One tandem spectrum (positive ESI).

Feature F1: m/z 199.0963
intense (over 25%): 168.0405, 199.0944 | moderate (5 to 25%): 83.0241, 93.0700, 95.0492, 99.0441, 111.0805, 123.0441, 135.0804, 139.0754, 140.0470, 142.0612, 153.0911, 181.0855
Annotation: Composition C10H15O4+; not identified further. Retention time: 43 s.

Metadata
Sample origin: Homo sapiens
Acquired on: Q Exactive
Study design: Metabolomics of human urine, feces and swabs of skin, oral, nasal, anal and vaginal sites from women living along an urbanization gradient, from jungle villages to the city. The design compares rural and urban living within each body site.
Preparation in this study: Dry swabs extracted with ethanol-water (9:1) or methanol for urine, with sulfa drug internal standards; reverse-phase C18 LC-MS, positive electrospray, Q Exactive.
Sample metadata: material: feces; clinical group: healthy; extract: ethanol-water (9:1); method: C18 positive ESI, Q Exactive
Study: Amerindians UrbanizationGradient
Keywords: feces, urine, skin, urban
Repository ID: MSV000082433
